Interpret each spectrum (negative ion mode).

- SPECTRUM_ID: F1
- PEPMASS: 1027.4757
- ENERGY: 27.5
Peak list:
71.014, 5 "C3H3O2-"
85.030, 3
87.009, 3
88.988, 100 "C2HO4-"
99.009, 2
101.025, 2
937.480, 38 "C48H73O18- (C2H2O4 lost)"
938.484, 6
Call: Best ion formula, uncertain: C50H75O22-.

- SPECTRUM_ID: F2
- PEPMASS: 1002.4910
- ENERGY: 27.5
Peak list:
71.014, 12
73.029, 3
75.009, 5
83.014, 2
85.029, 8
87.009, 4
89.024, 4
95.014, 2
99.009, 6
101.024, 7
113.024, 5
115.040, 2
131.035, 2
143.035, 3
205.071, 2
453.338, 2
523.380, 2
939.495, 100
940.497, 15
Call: Best ion formula, uncertain: C48H76NO21-.

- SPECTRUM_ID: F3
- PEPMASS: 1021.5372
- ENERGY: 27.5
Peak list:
71.014, 17 "C3H3O2-"
72.993, 1 "C2HO3-"
73.029, 4 "C3H5O2-"
75.009, 9 "C2H3O3-"
83.014, 2 "C4H3O2-"
85.029, 11 "C4H5O2-"
86.001, 1
87.009, 5 "C3H3O3-"
87.045, 1 "C4H7O2-"
89.024, 2 "C3H5O3-"
95.014, 2 "C5H3O2-"
97.029, 6 "C5H5O2-"
99.009, 9 "C4H3O3-"
101.024, 2 "C4H5O3-"
103.040, 1 "C4H7O3-"
111.009, 1
113.024, 6 "C5H5O3-"
115.040, 1 "C5H7O3-"
125.024, 9 "C6H5O3-"
131.035, 5 "C5H7O4-"
143.035, 3 "C6H7O4-"
145.051, 1 "C6H9O4-"
163.061, 1 "C6H11O5-"
205.072, 1 "C8H13O6-"
313.035, 1
565.388, 1
1003.528, 1 "C53H79O18- (H2O lost)"
1021.537, 100 "C53H81O19- (precursor)"
Call: Best ion formula, uncertain: C53H81O19-.

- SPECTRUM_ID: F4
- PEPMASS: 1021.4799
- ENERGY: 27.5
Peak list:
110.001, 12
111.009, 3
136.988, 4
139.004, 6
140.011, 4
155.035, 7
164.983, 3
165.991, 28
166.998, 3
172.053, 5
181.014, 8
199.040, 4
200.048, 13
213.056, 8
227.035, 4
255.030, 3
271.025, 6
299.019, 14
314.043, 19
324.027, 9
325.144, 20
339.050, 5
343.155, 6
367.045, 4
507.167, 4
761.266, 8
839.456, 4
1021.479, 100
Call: Fragments with one fitting formula: 111.009 C5H3O3-. No formula scored well. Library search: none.

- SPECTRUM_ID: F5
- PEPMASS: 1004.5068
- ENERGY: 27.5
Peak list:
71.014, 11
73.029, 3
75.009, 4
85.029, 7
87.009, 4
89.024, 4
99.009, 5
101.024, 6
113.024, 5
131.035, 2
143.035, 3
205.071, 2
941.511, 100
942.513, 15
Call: Fragments with one fitting formula: 113.024 C5H5O3-, 101.024 C4H5O3-, 85.029 C4H5O2-, 71.014 C3H3O2-. No formula scored well. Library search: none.

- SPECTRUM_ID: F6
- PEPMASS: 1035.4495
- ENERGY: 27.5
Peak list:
79.957, 8
96.960, 100 "HO4S-"
937.480, 5 "C48H73O18- (H2O4S lost)"
Call: Likely formula C48H76O22S ([M-H]-, ion C48H75O22S-).
Possible structures for C48H76O22S [M-H]- (probability): 0.37 CC1(C)CCC2(C(=O)OC3OC(COC4OC(CO)C(O)C(O)C4O)C(O)C(O)C3OC3OC(CO)C(O)C(O)C3O)CCC3(C)C(=CCC4C5(C)CCC(OS(=O)(=O)O)C(C)(C=O)C5CCC43C)C2C1 | 0.63 not listed

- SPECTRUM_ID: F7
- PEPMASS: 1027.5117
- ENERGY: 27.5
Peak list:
71.014, 18 "C3H3O2-"
73.029, 5 "C3H5O2-"
75.009, 7 "C2H3O3-"
83.014, 2
85.029, 11 "C4H5O2-"
87.009, 6 "C3H3O3-"
89.024, 5 "C3H5O3-"
95.014, 3
99.009, 8 "C4H3O3-"
101.024, 8 "C4H5O3-"
113.025, 7 "C5H5O3-"
115.040, 3
131.035, 4
143.035, 4
205.072, 3
497.366, 2
983.522, 100 "C50H79O19- (CO2 lost)"
984.525, 14
Call: [M-H]- of C51H80O21; probably Pisumsaponin I, CC1OC(OC2C(OC3C(OC4CCC5(C)C(CCC6(C)C5CC=C5C7CC(C)(C)CC(OC(=O)CC(=O)O)C7(C)CCC56C)C4(C)CO)OC(C(=O)O)C(O)C3O)OC(CO)C(O)C2O)C(O)C(O)C1O or a near isomer. Class: Prenol lipids.

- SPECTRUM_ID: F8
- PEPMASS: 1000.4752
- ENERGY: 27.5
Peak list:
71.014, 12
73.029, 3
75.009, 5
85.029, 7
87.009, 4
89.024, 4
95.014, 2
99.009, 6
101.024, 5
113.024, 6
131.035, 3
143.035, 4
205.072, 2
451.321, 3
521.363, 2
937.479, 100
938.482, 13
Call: Fragments with one fitting formula: 113.024 C5H5O3-, 101.024 C4H5O3-, 99.009 C4H3O3-, 85.029 C4H5O2-, 71.014 C3H3O2-. No formula scored well. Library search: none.
